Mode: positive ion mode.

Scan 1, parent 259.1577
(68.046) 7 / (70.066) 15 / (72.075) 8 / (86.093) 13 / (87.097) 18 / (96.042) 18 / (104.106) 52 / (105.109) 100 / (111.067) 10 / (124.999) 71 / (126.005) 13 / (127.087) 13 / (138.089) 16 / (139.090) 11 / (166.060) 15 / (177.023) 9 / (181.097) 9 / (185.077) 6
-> Low-mass fragments fit 104.106 C5H14NO+, 70.066 C4H8N+. RT 6.1 min.

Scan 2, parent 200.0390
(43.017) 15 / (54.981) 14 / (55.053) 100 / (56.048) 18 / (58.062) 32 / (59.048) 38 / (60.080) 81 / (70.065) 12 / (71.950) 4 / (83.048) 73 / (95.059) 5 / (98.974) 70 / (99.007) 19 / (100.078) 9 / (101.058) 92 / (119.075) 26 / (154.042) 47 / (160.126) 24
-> Formula candidates: C5H14NO3S2+ 0.24. Low-mass fragments fit 70.065 C4H8N+, 59.048 C3H7O+, 43.017 C2H3O+. RT 6.1 min.

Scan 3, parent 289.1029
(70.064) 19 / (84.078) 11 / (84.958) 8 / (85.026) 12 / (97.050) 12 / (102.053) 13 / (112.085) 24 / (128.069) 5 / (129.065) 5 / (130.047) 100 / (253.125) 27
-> Precursor loses HCl to 253.125. Low-mass fragments fit 102.053 C4H8NO2+, 70.064 C4H8N+. RT 6.1 min.

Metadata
Study design: Metabolites in vinegar were profiled by UPLC-QTOF-MS.
Preparation in this study: UPLC-QTOF-MS of vinegar, positive mode.
Method: positive mode UPLC-QTOF
Run type: pooled QC
Project: Analysis of metabolites in vinegar using UPLC-Qtof-MS
Keywords: vinegar
Accession: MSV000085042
